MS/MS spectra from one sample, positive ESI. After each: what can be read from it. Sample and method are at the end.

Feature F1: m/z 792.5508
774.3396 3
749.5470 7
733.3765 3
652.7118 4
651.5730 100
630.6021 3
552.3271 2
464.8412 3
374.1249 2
Composition C45H79NO8P+; not identified further. Class: Glycerophospholipids. This scan alone may not settle the call. (p = 0.94). tR 88.0 min.
Peaks: 651.5730: C44H75O3+ | 749.5470: C44H78O7P+ loss of HNCO

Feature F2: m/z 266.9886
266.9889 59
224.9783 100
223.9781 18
Reads as inorganic or metal-containing ion. (p = 0.80). tR 88.1 min.

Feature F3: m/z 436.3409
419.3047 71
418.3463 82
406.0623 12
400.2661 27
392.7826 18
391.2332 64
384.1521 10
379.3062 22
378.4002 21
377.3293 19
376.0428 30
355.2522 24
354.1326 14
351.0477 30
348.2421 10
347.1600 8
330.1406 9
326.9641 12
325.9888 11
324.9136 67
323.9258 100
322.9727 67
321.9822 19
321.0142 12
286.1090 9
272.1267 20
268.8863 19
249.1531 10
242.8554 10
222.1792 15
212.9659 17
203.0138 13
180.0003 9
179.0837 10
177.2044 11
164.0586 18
Best ion formula, uncertain: C26H46NO4+. Much of the strong signal is not assigned to this ion. tR 88.1 min.

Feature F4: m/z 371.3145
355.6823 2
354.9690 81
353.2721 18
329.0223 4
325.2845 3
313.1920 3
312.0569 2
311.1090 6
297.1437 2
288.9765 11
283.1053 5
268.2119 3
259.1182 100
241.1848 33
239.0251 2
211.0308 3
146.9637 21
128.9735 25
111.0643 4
Composition C22H43O4+; not identified further. This scan alone may not settle the call. Much of the strong signal is not assigned to this ion. tR 88.1 min.

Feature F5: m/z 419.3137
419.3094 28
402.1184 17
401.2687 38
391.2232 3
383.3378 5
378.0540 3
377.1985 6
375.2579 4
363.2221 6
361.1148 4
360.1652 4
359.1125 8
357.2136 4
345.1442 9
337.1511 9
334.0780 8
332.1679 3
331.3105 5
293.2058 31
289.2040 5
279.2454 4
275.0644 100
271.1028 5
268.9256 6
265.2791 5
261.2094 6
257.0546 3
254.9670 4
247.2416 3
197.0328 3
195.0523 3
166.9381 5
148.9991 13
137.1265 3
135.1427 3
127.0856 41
Best ion formula, uncertain: C26H43O4+. This scan alone may not settle the call. Much of the strong signal is not assigned to this ion. tR 88.5 min.

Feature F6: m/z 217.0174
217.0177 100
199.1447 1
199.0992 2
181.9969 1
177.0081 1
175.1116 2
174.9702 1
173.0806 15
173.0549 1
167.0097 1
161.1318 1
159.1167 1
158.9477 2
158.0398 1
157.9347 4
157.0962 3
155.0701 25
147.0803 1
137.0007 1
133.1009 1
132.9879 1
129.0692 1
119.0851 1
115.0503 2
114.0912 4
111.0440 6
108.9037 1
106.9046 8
Low-mass fragments fit 111.0440 C6H7O2+. Formula: undetermined. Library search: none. tR 87.9 min.

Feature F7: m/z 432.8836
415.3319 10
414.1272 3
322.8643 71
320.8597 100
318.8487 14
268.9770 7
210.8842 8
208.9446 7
Reads as inorganic or metal-containing ion. This scan alone may not settle the call. (p = 0.78). tR 88.5 min.

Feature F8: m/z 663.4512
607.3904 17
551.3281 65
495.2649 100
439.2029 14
Likely Tris(2,4-di-tert-butylphenyl)phosphate, CC(C)(C)c1ccc(OP(=O)(Oc2ccc(C(C)(C)C)cc2C(C)(C)C)Oc2ccc(C(C)(C)C)cc2C(C)(C)C)c(C(C)(C)C)c1 (C42H63O4P, [M+H]+). Class: Organic phosphoric acids and derivatives. (p = 0.80). tR 87.7 min.
Peaks: 439.2029: C26H32O4P+ | 495.2649: C30H40O4P+ | 551.3281: C34H48O4P+ | 607.3904: C38H56O4P+ loss of C4H8
Candidates for C42H63O4P [M+H]+, with the chance of each: Tris(2,4-di-tert-butylphenyl)phosphate, CC(C)(C)c1ccc(OP(=O)(Oc2ccc(C(C)(C)C)cc2C(C)(C)C)Oc2ccc(C(C)(C)C)cc2C(C)(C)C)c(C(C)(C)C)c1, p=0.80 | tris(3,5-ditert-butylphenyl) phosphate, CC(C)(C)c1cc(OP(=O)(Oc2cc(C(C)(C)C)cc(C(C)(C)C)c2)Oc2cc(C(C)(C)C)cc(C(C)(C)C)c2)cc(C(C)(C)C)c1, p=0.04 | something else, p=0.16

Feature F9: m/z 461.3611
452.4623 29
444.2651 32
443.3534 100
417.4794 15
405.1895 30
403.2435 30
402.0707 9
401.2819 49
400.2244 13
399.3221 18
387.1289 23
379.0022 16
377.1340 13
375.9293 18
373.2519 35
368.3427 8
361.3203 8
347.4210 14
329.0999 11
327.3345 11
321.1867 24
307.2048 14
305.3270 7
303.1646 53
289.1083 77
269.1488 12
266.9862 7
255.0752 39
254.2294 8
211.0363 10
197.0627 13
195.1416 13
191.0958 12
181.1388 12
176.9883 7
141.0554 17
Best ion formula, uncertain: C29H49O4+. Much of the strong signal is not assigned to this ion. tR 87.9 min.

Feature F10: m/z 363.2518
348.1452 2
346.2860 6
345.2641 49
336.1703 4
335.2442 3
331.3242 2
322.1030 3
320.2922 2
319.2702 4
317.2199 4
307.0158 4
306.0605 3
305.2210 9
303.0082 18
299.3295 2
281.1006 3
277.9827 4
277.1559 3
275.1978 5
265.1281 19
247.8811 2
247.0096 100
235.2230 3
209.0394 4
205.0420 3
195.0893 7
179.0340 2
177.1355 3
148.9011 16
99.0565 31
Best ion formula, uncertain: C22H35O4+. This scan alone may not settle the call. Much of the strong signal is not assigned to this ion. tR 87.9 min.

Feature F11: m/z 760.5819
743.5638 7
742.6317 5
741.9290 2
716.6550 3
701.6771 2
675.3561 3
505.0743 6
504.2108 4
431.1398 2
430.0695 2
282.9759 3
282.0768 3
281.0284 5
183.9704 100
Composition C42H83NO8P+; not identified further. This scan alone may not settle the call. Much of the strong signal is not assigned to this ion. tR 88.2 min.

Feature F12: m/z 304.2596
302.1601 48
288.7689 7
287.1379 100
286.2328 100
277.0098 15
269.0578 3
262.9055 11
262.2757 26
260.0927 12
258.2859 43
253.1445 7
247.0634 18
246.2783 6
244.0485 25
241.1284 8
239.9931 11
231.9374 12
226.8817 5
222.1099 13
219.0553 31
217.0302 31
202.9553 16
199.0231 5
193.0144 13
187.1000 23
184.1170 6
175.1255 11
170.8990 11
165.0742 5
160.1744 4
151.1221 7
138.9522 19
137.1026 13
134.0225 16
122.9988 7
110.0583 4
Composition C18H35NNaO+; not identified further. This ion alone may not settle the call. Much of the strong signal is not assigned to this ion. tR 88.4 min.

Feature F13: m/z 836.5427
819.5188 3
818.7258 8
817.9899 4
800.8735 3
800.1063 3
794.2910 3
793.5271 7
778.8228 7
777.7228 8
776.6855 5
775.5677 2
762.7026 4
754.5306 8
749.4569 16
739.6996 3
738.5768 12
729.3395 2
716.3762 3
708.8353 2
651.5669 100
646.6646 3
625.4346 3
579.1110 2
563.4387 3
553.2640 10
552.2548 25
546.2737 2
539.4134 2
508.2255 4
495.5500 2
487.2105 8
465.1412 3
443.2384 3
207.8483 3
Best ion formula, uncertain: C46H79NO10P+. This scan alone may not settle the call. tR 88.3 min.

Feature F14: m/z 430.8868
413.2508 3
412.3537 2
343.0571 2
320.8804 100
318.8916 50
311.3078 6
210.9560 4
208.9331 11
Reads as inorganic or metal-containing ion. This scan alone may not settle the call. (p = 0.78). tR 87.9 min.

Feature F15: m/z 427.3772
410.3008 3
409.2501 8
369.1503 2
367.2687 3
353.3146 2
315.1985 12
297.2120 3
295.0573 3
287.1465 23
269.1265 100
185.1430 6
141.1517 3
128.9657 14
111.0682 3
Composition C26H51O4+; not identified further. This scan alone may not settle the call. Much of the strong signal is not assigned to this ion. tR 88.2 min.

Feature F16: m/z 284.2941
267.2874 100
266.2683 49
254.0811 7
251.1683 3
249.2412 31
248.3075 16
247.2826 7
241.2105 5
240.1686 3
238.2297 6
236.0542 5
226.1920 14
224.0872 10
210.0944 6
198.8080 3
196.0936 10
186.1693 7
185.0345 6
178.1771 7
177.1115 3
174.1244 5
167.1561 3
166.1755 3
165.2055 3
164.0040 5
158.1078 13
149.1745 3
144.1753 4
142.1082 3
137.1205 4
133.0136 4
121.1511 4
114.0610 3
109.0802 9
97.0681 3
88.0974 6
Best ion formula, uncertain: C18H38NO+. tR 87.8 min.

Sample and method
Organism or sample type: Mus musculus
MS platform: LTQ Orbitrap Velos
Preparation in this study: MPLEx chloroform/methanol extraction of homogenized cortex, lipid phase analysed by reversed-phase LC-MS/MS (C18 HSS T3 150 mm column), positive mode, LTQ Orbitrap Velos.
This injection: method: LC-MS/MS lipidomics, positive mode, C18 150 mm; extract: MPLEx chloroform/methanol, lipid phase; strain: C57BL/6J; time: 6 days; treatment: wild-type West Nile virus; material: brain cortex
Project: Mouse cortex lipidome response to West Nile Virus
